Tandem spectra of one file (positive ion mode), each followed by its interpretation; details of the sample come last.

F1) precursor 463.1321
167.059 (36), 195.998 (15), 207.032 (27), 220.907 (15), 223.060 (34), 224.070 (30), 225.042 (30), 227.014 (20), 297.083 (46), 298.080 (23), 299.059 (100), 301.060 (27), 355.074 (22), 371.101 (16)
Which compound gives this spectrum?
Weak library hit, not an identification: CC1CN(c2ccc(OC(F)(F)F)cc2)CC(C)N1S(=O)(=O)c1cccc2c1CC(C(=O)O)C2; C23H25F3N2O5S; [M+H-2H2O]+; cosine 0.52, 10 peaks. Formula: undetermined. RT 9.4 min.

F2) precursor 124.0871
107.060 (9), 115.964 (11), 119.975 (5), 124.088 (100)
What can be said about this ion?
C6H10N3+; most likely C6H9N3 as [M+H]+. No structure assigned. RT 9.8 min.

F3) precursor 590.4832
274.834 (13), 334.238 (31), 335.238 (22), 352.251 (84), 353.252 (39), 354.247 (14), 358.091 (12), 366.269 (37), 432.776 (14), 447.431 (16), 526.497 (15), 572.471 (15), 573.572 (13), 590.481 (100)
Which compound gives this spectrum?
Ion formula probably C33H68NO5S+. A better scan would help confirm this. RT 9.5 min.

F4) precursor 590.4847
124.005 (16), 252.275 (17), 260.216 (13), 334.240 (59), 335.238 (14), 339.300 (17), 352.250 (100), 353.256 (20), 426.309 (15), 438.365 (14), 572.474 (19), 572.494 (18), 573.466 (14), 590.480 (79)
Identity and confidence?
C33H68NO5S+; most likely C33H67NO5S as [M+H]+. No structure assigned. RT 9.5 min.

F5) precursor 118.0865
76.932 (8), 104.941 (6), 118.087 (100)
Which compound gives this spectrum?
Ion formula probably C5H12NO2+. RT 9.8 min.

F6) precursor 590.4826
81.063 (12), 109.105 (13), 124.006 (13, C2H6NO3S+), 258.874 (12), 334.244 (43, C17H36NO3S+), 335.248 (22), 348.261 (31), 352.214 (12, C16H34NO5S+), 352.252 (100, C17H38NO4S+), 353.253 (16), 366.263 (34, C18H40NO4S+), 572.476 (16, C33H66NO4S+), 573.487 (16), 590.479 (68, precursor)
Which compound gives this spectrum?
Ion formula probably C33H68NO5S+. A better scan would help confirm this. RT 9.5 min.
Structure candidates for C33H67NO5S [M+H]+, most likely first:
  2-(hexadecanoylamino)-3-hydroxyheptadecane-1-sulfonic acid, CCCCCCCCCCCCCCCC(=O)NC(CS(=O)(=O)O)C(O)CCCCCCCCCCCCCC, p=24%
  something else, p=76%

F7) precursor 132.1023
86.097 (100, C5H12N+), 87.102 (14), 91.009 (5), 97.012 (8), 98.022 (8), 106.018 (9), 108.917 (7), 115.942 (6), 115.964 (10), 120.965 (4), 121.967 (9), 127.979 (6), 132.101 (48, precursor)
What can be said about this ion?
C6H14NO2+; most likely C6H13NO2 as [M+H]+. No structure assigned. A better scan would help confirm this. RT 9.5 min.
Structure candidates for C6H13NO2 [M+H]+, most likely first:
  Leucine, CC(C)CC(N)C(=O)O, p=47%
  Isoleucine, CCC(C)C(N)C(=O)O, p=6%
  something else, p=47%

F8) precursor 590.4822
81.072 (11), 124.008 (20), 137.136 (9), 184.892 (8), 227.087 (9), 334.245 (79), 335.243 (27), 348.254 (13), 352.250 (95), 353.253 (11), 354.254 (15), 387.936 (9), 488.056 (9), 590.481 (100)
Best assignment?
Ion formula probably C33H68NO5S+. A better scan would help confirm this. RT 9.6 min.

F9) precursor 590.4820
124.008 (9, C2H6NO3S+), 151.146 (8, C11H19+), 253.275 (13), 256.268 (11), 334.240 (65, C17H36NO3S+), 335.262 (9, C18H39O3S+), 352.252 (76, C17H38NO4S+), 353.258 (16), 365.845 (9), 452.202 (7), 482.272 (9), 519.524 (8), 529.893 (8), 590.481 (100, precursor)
Which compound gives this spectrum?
Ion formula probably C33H68NO5S+. A better scan would help confirm this. RT 9.5 min.
Structure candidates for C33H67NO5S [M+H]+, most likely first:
  2-(hexadecanoylamino)-3-hydroxyheptadecane-1-sulfonic acid, CCCCCCCCCCCCCCCC(=O)NC(CS(=O)(=O)O)C(O)CCCCCCCCCCCCCC, p=24%
  something else, p=76%

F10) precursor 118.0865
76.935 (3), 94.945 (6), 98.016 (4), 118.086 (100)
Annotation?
Ion formula probably C5H12NO2+. RT 9.7 min.

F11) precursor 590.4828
124.007 (8, C2H6NO3S+), 226.079 (8), 253.877 (9), 334.242 (40, C17H36NO3S+), 348.259 (23, C18H38NO3S+), 349.248 (11), 352.252 (100, C17H38NO4S+), 353.253 (25), 366.270 (13, C18H40NO4S+), 372.786 (9), 572.476 (35, C33H66NO4S+), 573.477 (13), 588.487 (9), 590.479 (74, precursor)
What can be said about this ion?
Ion formula probably C33H68NO5S+. A better scan would help confirm this. RT 9.6 min.
Structure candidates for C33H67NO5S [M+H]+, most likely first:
  2-(hexadecanoylamino)-3-hydroxyheptadecane-1-sulfonic acid, CCCCCCCCCCCCCCCC(=O)NC(CS(=O)(=O)O)C(O)CCCCCCCCCCCCCC, p=24%
  something else, p=76%

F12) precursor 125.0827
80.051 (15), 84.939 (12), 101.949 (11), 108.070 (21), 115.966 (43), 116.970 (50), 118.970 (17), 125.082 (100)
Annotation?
Ion formula probably C5H9N4+. A better scan would help confirm this. RT 9.5 min.

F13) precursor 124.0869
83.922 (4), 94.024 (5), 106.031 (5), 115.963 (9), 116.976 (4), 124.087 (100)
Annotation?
Ion formula probably C6H10N3+. A better scan would help confirm this. RT 9.9 min.

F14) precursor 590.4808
124.006 (31, C2H6NO3S+), 252.272 (14), 334.244 (59, C17H36NO3S+), 335.243 (31), 344.140 (14), 348.266 (13), 352.249 (94, C17H38NO4S+), 353.256 (18), 366.264 (20, C18H40NO4S+), 525.011 (14), 545.709 (14), 572.475 (18, C33H66NO4S+), 574.469 (13), 590.485 (100, precursor)
Which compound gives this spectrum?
Ion formula probably C33H68NO5S+. A better scan would help confirm this. RT 9.6 min.
Structure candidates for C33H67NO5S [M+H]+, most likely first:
  2-(hexadecanoylamino)-3-hydroxyheptadecane-1-sulfonic acid, CCCCCCCCCCCCCCCC(=O)NC(CS(=O)(=O)O)C(O)CCCCCCCCCCCCCC, p=24%
  something else, p=76%

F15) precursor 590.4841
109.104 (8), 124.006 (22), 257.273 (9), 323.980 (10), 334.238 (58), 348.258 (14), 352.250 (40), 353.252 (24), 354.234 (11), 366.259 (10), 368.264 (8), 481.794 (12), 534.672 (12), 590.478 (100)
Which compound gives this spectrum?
Tentatively 3-hydroxy-2-(pentadecanoylamino)octadecane-1-sulfonic acid, CCCCCCCCCCCCCCCC(O)C(CS(=O)(=O)O)NC(=O)CCCCCCCCCCCCCC or a related isomer (C33H67NO5S, [M+H]+). RT 9.6 min.

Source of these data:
MS platform: maXis
Sample metadata: method: reverse phase C18, ESI positive, maXis Impact HD; run type: blank
Data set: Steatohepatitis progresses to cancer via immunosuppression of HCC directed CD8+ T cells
